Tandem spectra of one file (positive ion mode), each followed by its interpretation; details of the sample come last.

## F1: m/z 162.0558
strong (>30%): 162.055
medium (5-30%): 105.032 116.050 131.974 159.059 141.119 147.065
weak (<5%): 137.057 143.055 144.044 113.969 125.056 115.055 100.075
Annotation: Tentative composition C9H8NO2+. Retention time: 2.2 min.

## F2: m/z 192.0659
strong (>30%): 146.060 [C9H8NO+ (CH2O2 lost)] 174.056 [C10H8NO2+ (H2O lost)]
medium (5-30%): 192.065 [C10H10NO3+ (precursor)] 128.050 [C9H6N+ (CH2O2 + H2O lost)] 147.065
Annotation: [M+H]+ of C10H9NO3, probably (2-oxo-2,3-dihydro-1H-indol-3-yl)acetic acid, O=C(O)CC1C(O)=Nc2ccccc21. Class: Indoles and derivatives. Confidence 0.78. Retention time: 2.2 min.
Structure candidates for C10H9NO3 [M+H]+, most likely first: (2-oxo-2,3-dihydro-1H-indol-3-yl)acetic acid, O=C(O)CC1C(O)=Nc2ccccc21, p=78% | 4-hydroxy-1,2-dihydroquinoline-2-carboxylic acid, O=C(O)C1C=C(O)c2ccccc2N1, p=3% | none of these, p=19%

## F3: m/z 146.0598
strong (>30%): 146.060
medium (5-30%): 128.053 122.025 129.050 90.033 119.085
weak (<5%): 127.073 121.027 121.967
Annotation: Tentative composition C9H8NO+. Possibly formed in the source. Retention time: 2.2 min.

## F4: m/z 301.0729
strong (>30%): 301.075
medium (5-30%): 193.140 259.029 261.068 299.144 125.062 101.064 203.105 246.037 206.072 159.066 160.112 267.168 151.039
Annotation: Tentative composition C16H14ClN2O2+. A better scan would help confirm this. Retention time: 2.2 min.

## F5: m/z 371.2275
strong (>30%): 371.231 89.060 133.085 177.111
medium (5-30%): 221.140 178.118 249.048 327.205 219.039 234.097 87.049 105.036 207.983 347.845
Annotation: Tentative composition C16H35O9+. Retention time: 2.3 min.

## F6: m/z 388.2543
strong (>30%): 371.228 [C16H35O9+ (NH3 lost)] 133.085 [C6H13O3+ (*CCOCCOCCO)]
medium (5-30%): 89.060 [C4H9O2+ (*CCOCCO)] 177.112 [C8H17O4+ (*CCOCCOCCOCCO)] 388.256 [C16H38NO9+ (precursor)] 372.233 353.219 [C16H33O8+ (H2O + NH3 lost)] 327.184 134.073 202.812
weak (<5%): 325.084 327.208 282.087 354.172
Annotation: [M+NH4]+ of C16H34O9, probably Octaethylene glycol, OCCOCCOCCOCCOCCOCCOCCOCCO. A better scan would help confirm this. Confidence 0.78. Retention time: 2.3 min.
Structure candidates for C16H34O9 [M+NH4]+, most likely first: Octaethylene glycol, OCCOCCOCCOCCOCCOCCOCCOCCO, p=78% | none of these, p=22%

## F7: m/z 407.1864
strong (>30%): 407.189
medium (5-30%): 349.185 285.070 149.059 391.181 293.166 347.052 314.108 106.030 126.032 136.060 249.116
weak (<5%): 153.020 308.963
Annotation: Tentative composition C16H32NaO10+. A better scan would help confirm this. Retention time: 2.3 min.

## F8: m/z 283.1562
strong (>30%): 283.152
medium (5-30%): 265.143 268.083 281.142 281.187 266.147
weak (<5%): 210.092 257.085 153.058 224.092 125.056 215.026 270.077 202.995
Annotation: Tentative composition C15H23O5+. A better scan would help confirm this. Retention time: 2.4 min.

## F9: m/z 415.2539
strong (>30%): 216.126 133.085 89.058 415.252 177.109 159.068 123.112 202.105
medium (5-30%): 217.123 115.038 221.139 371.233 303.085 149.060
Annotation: The ion is C18H39O10+. Much of the strong signal is not assigned to this ion. Retention time: 2.4 min.

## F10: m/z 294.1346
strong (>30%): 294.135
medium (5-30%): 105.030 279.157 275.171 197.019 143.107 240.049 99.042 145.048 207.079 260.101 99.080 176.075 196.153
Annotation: Tentative composition C15H20NO5+. A better scan would help confirm this. Retention time: 2.4 min.

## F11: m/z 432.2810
strong (>30%): 415.255 [C18H39O10+ (NH3 lost)]
medium (5-30%): 89.059 [C4H9O2+ (*CCOCCO)] 432.277 [C18H42NO10+ (precursor)] 133.087 [C6H13O3+ (*CCOCCOCCO)] 177.113 [C8H17O4+ (*CCOCCOCCOCCO)] 416.262 417.255
weak (<5%): 308.102 371.230 [C16H35O9+ (*OCCOCCOCCOCCOCCOCCOCCOCCO)] 327.210 303.097 430.187 265.179 193.064
Annotation: [M+NH4]+ of C18H38O10, probably Nonaethylene glycol, OCCOCCOCCOCCOCCOCCOCCOCCOCCO. Class: Organooxygen compounds. Confidence 0.83. Retention time: 2.4 min.
Structure candidates for C18H38O10 [M+NH4]+, most likely first: Nonaethylene glycol, OCCOCCOCCOCCOCCOCCOCCOCCOCCO, p=83% | none of these, p=17%

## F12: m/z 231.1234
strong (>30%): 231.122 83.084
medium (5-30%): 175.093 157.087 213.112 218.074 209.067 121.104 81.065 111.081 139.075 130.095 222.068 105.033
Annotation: Tentative composition C11H19O5+. Retention time: 2.5 min.

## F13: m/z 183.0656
strong (>30%): 123.045 [C7H7O2+ (C2H4O2 lost)] 183.066 [C9H11O4+ (precursor)] 155.071 [C8H11O3+ (CO lost)] 95.048 [C6H7O+ (C3H4O3 lost)] 159.970
medium (5-30%): 140.049 123.082 97.969 156.073 79.055 [C6H7+ (C3H4O4 lost)] 146.060 169.078 141.959 113.966
Annotation: [M+H]+ of C9H10O4; a weak lead is Syringaldehyde, COc1cc(C=O)cc(OC)c1O or something close to it. Class: Phenols. Confidence 0.56. Retention time: 2.5 min.
Structure candidates for C9H10O4 [M+H]+, most likely first: Syringaldehyde, COc1cc(C=O)cc(OC)c1O, p=26% | 3,4-Dimethoxy-5-hydroxybenzaldehyde, COc1cc(C=O)cc(O)c1OC, p=8% | none of these, p=66%

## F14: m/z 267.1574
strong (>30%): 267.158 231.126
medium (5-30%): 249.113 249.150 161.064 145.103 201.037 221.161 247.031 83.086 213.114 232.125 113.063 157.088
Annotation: Tentative composition C15H23O4+. A better scan would help confirm this. Retention time: 2.5 min.

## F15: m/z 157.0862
strong (>30%): 83.085 [C6H11+ (C2H2O3 lost)] 111.080 [C7H11O+ (CH2O2 lost)]
medium (5-30%): 157.086 [C8H13O3+ (precursor)] 87.080 [C5H11O+ (C3H2O2 lost)] 139.074 121.070 84.092 113.964 129.092 [C7H13O2+ (CO lost)] 142.074
weak (<5%): 146.057 135.042 131.051 96.052
Annotation: The ion is C8H13O3+. A better scan would help confirm this. Confidence 0.98. Retention time: 2.5 min.
Structure candidates, most likely first: 3,3,5-trimethyloxane-2,6-dione, CC1CC(C)(C)C(=O)OC1=O as [M+H]+, p=17% | 3-methyl-4-propan-2-yloxolane-2,5-dione, CC(C)C1C(=O)OC(=O)C1C as [M+H]+, p=4% | Suberic acid, O=C(O)CCCCCCC(=O)O as [M+H-H2O]+, p=4% | none of these, p=75%

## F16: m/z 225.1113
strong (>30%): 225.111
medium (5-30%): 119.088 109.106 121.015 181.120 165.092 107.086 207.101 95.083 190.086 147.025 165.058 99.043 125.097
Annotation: The ion is C12H17O4+. A better scan would help confirm this. Retention time: 2.5 min.

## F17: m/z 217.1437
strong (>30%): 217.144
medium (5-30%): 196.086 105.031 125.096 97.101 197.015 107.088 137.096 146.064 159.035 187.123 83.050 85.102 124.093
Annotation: The ion is C11H21O4+. A better scan would help confirm this. Retention time: 2.5 min.

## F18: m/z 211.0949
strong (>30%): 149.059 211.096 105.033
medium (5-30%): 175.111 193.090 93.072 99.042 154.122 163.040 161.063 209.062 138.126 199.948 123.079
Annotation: Tentative composition C9H16NaO4+. A better scan would help confirm this. Retention time: 2.5 min.

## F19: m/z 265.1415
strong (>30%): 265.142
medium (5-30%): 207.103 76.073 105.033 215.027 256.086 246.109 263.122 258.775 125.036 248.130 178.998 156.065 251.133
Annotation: Tentative composition C13H22NaO4+. Retention time: 2.5 min.

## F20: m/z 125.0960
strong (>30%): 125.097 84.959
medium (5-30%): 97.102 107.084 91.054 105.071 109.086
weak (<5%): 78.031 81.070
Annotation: Tentative composition C8H13O+. A better scan would help confirm this. Retention time: 2.6 min.

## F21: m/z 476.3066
strong (>30%): 459.279 [C20H43O11+ (NH3 lost)] 476.307 [C20H46NO11+ (precursor)] 133.086 [C6H13O3+ (*CCOCCOCCO)] 177.113 [C8H17O4+ (*CCOCCOCCOCCO)]
medium (5-30%): 460.280 89.059 [C4H9O2+ (*CCOCCO)] 267.160 87.044 [C4H7O2+] 133.067 261.106 334.094 347.090 459.185 461.275
Annotation: [M+NH4]+ of C20H42O11, probably decaethylene glycol, OCCOCCOCCOCCOCCOCCOCCOCCOCCOCCO. Confidence 0.83. Retention time: 2.6 min.
Structure candidates for C20H42O11 [M+NH4]+, most likely first: decaethylene glycol, OCCOCCOCCOCCOCCOCCOCCOCCOCCOCCO, p=83% | none of these, p=17%

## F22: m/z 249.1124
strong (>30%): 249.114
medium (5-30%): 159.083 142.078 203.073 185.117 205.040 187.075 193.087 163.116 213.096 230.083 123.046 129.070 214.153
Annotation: Tentative composition C14H17O4+. Retention time: 2.6 min.

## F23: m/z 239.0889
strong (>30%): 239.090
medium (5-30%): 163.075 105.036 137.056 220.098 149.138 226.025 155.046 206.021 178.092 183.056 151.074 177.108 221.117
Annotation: Tentative composition C10H16NaO5+. This ion alone may not settle the call. Retention time: 2.6 min.

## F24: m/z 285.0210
strong (>30%): 156.011 [C6H6NO2S+ (*S(=O)(=O)c1ccc(N)cc1)] 285.022 [C10H10ClN4O2S+ (precursor)]
medium (5-30%): 108.044 [C6H6NO+ (C4H4ClN3OS lost)] 92.051 [C6H6N+ (*c1ccc(N)cc1)] 283.152 157.015
weak (<5%): 130.017
Annotation: [M+H]+ of C10H9ClN4O2S, probably Sulfachloropyridazine, Nc1ccc(S(=O)(=O)Nc2ccc(Cl)nn2)cc1. Class: Benzene and substituted derivatives. Confidence 0.89. Retention time: 2.6 min.
Structure candidates for C10H9ClN4O2S [M+H]+, most likely first: Sulfachloropyridazine, Nc1ccc(S(=O)(=O)Nc2ccc(Cl)nn2)cc1, p=89% | Sulfaclozine, Nc1ccc(S(=O)(=O)Nc2cncc(Cl)n2)cc1, p=4% | none of these, p=7%

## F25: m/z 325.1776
strong (>30%): 182.082 [C9H12NO3+ (C7H13NO2 lost)] 164.071 [C9H10NO2+ (C7H15NO3 lost)]
medium (5-30%): 323.148 136.075 [C8H10NO+ (C8H15NO4 lost)] 183.086 126.091 [C7H12NO+ (C9H13NO4 lost)] 81.068 203.076 306.143 251.085 267.147
weak (<5%): 181.047 305.135 253.018
Annotation: Tentative composition C16H25N2O5+. A better scan would help confirm this. Confidence 0.80. Retention time: 2.6 min.

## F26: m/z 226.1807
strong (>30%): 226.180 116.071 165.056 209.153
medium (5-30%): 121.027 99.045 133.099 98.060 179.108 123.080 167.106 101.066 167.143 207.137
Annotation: Ion C13H24NO2+, likely [M+H]+ of C13H23NO2; structure open. Retention time: 2.6 min.

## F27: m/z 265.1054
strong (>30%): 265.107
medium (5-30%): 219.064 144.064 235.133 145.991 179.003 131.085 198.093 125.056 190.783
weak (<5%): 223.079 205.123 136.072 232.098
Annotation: Tentative composition C14H17O5+. A better scan would help confirm this. Retention time: 2.6 min.

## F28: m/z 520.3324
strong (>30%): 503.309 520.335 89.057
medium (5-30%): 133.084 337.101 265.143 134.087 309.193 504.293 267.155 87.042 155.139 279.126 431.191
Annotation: Tentative composition C22H50NO12+. A better scan would help confirm this. Retention time: 2.7 min.

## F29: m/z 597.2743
strong (>30%): 289.165 [C14H25O6+] 253.143 [C14H21O4+] 283.151 [C22H19+] 235.133 [C14H19O3+]
medium (5-30%): 217.119 337.104 129.057 207.141 211.136 254.144 353.192 281.132 [C22H17+] 338.112 212.138
Annotation: Ion C26H45O15+, likely [M+H]+ of C26H44O15; structure open. Confidence 0.87. Retention time: 2.7 min.

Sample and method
Species: Homo sapiens
Mass spectrometer: maXis
Sample: material: feces
Study: Danone fermentation study
Tags: fecal, fermentation, fermented foods
